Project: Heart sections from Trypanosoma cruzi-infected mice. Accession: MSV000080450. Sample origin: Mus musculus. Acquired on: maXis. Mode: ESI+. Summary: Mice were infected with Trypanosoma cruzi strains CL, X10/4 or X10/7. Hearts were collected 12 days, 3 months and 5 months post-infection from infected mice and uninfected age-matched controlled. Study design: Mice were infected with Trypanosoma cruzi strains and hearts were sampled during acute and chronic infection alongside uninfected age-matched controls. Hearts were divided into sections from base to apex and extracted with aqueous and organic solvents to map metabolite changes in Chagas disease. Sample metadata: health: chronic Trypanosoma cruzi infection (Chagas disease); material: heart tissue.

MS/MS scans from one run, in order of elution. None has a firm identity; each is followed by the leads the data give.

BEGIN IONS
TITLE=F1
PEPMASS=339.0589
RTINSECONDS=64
81.0349 19 C5H5O+
91.0574 12
97.0277 100 C5H5O2+
97.9715 9
103.0515 9 C3H7N2O2+
108.0415 9
113.0057 13
120.0807 26 C8H10N+
123.0574 25
126.0264 10
136.0033 17
142.0896 8
156.0487 11
159.9689 10
179.0021 9
196.9818 8
198.1042 13
200.0044 9
230.0114 12
245.0935 11
258.1102 9
323.1298 10
END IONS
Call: Tentative composition C10H16N2O9P+.
Structure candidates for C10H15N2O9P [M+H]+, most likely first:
Cc1cn(C2OC(COP(=O)(O)O)C(O)C2O)c(=O)nc1O: 0.38
Cc1cc(=O)[nH]c(=O)n1C1OC(COP(=O)(O)O)C(O)C1O: 0.04
not listed: 0.58

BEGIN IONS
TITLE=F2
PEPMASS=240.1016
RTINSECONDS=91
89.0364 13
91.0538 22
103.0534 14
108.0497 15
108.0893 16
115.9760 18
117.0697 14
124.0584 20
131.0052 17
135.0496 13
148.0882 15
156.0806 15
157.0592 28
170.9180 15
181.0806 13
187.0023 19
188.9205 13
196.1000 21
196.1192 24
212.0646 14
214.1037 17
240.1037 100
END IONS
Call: Tentative composition C15H14NO2+. A better scan would help confirm this. Some main peaks are unassigned, so the spectrum may be mixed.

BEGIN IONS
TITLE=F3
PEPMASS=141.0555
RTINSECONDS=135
81.0336 100 C5H5O+ (C2H4O2 lost)
83.0483 6 C5H7O+ (C2H2O2 lost)
84.0798 9
95.0627 7
98.9799 9
101.0588 12
108.0498 15
116.9631 6
126.0164 9
128.0617 9
END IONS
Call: C7H9O3+; most likely C7H8O3 as [M+H]+. No structure assigned.
Structure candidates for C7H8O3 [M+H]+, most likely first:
Furfuryl acetate, CC(=O)OCc1ccco1: 0.49
not listed: 0.51
